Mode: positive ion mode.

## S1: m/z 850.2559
149.0180 7
167.0302 8
223.0453 22 C7H11O8+
225.0248 8 C6H9O9+
281.0366 9
284.9961 20 C6H7NO12+•
285.9953 7
297.0694 9
299.0492 38
300.0501 10
341.0066 8
355.0600 100
356.0607 31
357.0573 17
359.0191 39
360.0188 11 C12H10NO12+
371.0934 31
372.0932 11 C15H18NO10+
373.0849 8
429.0830 22 C21H17O10+
430.0825 7 C13H20NO15+
445.1138 9 C22H21O10+
Ion formula probably C42H44NO18+. Another ion of the same compound would help confirm this. Confidence 0.78. Retention time: 7.6 min.

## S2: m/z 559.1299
73.0082 1
149.0191 1
223.0448 5
224.0462 3
225.0248 4 C10H10ClN2S+
225.0425 4
226.0373 2
227.0214 2
268.9864 1
283.0335 2
284.9953 2
286.0002 2 C9H5N5NaO3S+
286.9964 4
299.0474 3
300.0499 3
301.0444 6
355.0601 3
356.0598 3
357.0601 7
358.0577 2
373.0909 1
559.1296 100 C26H25ClN6NaO3S+ (precursor)
Ion formula probably C26H25ClN6NaO3S+. This scan alone may not settle the call. Confidence 0.69. Retention time: 6.2 min.
Structure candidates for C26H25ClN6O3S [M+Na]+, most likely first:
0.08 N#CCCN(C1CCCC1)S(=O)(=O)c1ccc(Nc2ncc3c(n2)-c2ccc(Cl)cc2NC(=O)C3)cc1
0.03 [C-]#[N+]CCN(C1CCCC1)S(=O)(=O)c1ccc(Nc2ncc3c(n2)-c2ccc(Cl)cc2NC(=O)C3)cc1
0.89 something else

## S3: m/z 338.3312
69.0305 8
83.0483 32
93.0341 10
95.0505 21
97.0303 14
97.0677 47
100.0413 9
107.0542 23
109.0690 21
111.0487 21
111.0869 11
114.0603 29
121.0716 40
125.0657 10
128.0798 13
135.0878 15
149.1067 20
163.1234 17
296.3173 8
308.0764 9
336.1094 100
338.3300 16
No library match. No formula scored well. Retention time: 6.9 min.

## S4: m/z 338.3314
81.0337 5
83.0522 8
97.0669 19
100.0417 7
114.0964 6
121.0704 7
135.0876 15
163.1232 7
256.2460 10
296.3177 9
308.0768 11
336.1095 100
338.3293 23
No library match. No formula scored well. Retention time: 7.0 min.

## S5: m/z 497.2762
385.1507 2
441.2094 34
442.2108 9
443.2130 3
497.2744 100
Ion formula probably C27H37N4O5+. This scan alone may not settle the call. Retention time: 5.9 min.

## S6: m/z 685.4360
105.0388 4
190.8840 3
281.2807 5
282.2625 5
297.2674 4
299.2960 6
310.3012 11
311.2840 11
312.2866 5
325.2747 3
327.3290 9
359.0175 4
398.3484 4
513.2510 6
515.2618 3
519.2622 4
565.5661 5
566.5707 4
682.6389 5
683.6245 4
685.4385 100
The ion is C42H63NaO4P+. Another ion of the same compound would help confirm this. Retention time: 7.7 min.

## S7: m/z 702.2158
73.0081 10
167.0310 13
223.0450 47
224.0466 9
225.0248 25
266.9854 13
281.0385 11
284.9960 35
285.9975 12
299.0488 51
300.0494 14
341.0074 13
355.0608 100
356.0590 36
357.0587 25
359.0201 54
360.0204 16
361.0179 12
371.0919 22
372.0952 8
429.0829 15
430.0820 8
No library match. Candidate ion formulas, none certain: C32H36N3O15+, score 0.16; C35H37NNaO13+, score 0.09. Retention time: 7.0 min.

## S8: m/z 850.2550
149.0193 6
223.0449 17 C7H11O8+
224.0459 6
225.0258 6
284.9949 12
286.9968 6
297.0677 7
299.0489 33
300.0466 10
341.0071 7
355.0598 100
356.0595 40 C11H16O13+•
357.0597 23 C18H13O8+
359.0192 38
360.0182 13 C9H12O15+•
361.0161 7
371.0913 35 C23H15O5+
372.0919 10
373.0815 8
429.0832 26 C24H15NO7+•
430.0839 12
445.1157 12 C25H19NO7+•
Ion formula probably C42H44NO18+. Another ion of the same compound would help confirm this. Confidence 0.79. Retention time: 7.6 min.

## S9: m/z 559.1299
73.0085 1
223.0445 6
224.0457 4
225.0396 7 C8H11ClN2NaO2+
226.0261 4
227.0210 4
282.0392 1
283.0347 3
284.9983 4
285.9955 4
286.9943 4 C10H5ClN4NaO3+
299.0464 5
300.0517 3
301.0460 6
302.0483 1
355.0616 4
356.0584 3
357.0593 10
358.0576 4
359.0568 1
373.0862 1
559.1296 100 C26H25ClN6NaO3S+ (precursor)
Ion formula probably C26H25ClN6NaO3S+. This scan alone may not settle the call. Confidence 0.69. Retention time: 6.2 min.
Structure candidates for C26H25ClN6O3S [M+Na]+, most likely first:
0.08 N#CCCN(C1CCCC1)S(=O)(=O)c1ccc(Nc2ncc3c(n2)-c2ccc(Cl)cc2NC(=O)C3)cc1
0.03 [C-]#[N+]CCN(C1CCCC1)S(=O)(=O)c1ccc(Nc2ncc3c(n2)-c2ccc(Cl)cc2NC(=O)C3)cc1
0.89 something else

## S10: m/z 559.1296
73.0069 2
209.0124 2
223.0439 10
224.0456 4
225.0270 8
227.0217 7
281.0453 2
283.0310 3
283.2534 3
284.9975 7
285.9945 3
286.9919 6
287.9930 2
299.0467 7
300.0510 7
301.0491 12
355.0633 4
356.0647 4
357.0587 14 C22H13O3S+
358.0613 6
557.4314 2
559.1277 100 C26H25ClN6NaO3S+ (precursor)
Ion formula probably C26H25ClN6NaO3S+. This scan alone may not settle the call. Confidence 0.69. Retention time: 6.3 min.
Structure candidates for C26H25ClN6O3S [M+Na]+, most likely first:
0.08 N#CCCN(C1CCCC1)S(=O)(=O)c1ccc(Nc2ncc3c(n2)-c2ccc(Cl)cc2NC(=O)C3)cc1
0.03 [C-]#[N+]CCN(C1CCCC1)S(=O)(=O)c1ccc(Nc2ncc3c(n2)-c2ccc(Cl)cc2NC(=O)C3)cc1
0.89 something else

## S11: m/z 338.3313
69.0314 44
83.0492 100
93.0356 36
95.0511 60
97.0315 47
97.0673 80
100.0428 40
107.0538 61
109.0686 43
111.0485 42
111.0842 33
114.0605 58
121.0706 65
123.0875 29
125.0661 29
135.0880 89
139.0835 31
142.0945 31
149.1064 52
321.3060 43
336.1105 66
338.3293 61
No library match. No formula scored well. Retention time: 6.8 min.

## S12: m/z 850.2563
223.0455 22 C7H11O8+
225.0252 8
239.0787 6
281.0364 8
284.9962 22 C6H7NO12+•
297.0697 8
299.0492 40
300.0493 9 C15H10NO6+
301.0468 6
341.0072 11
355.0600 100
356.0607 35
357.0587 19
359.0194 39
360.0198 10
361.0160 6
371.0913 34 C23H15O5+
372.0919 12
373.0779 6
429.0822 20 C21H17O10+
430.0834 9
445.1135 7 C22H21O10+
Ion formula probably C42H44NO18+. Another ion of the same compound would help confirm this. Confidence 0.82. Retention time: 7.6 min.

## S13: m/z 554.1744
73.0083 13
207.0121 11
223.0449 94
224.0462 22
225.0252 63 C10H10ClN2S+
226.0258 12
266.9838 20
281.0370 17
282.0370 7
284.9955 65
285.9971 16
286.9942 8
299.0496 82
300.0495 23
301.0484 10 C14H10ClN4O2+
303.0074 6
355.0600 100
356.0611 37
357.0582 22
359.0203 7
371.0927 14
372.0935 7 C19H19ClN3OS+ (loss of C7H10N4O2)
Ion formula probably C26H29ClN7O3S+. Another ion of the same compound would help confirm this. Confidence 0.67. Retention time: 6.2 min.

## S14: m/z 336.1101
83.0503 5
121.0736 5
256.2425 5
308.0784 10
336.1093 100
Ion formula probably C17H14N5O3+. This scan alone may not settle the call. Retention time: 7.4 min.

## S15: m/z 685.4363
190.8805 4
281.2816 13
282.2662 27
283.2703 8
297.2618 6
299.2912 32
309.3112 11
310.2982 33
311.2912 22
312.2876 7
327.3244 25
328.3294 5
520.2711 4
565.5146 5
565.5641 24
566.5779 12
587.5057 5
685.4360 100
Ion formula probably C42H63NaO4P+. Another ion of the same compound would help confirm this. Much of the strong signal is not assigned to this ion. Retention time: 7.5 min.

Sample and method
Instrument: impact HD
Study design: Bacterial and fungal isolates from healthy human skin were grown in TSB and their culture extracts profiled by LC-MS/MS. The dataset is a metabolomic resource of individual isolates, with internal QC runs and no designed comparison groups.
Run type: pooled QC
Study: Human Skin Microbiome Isolates
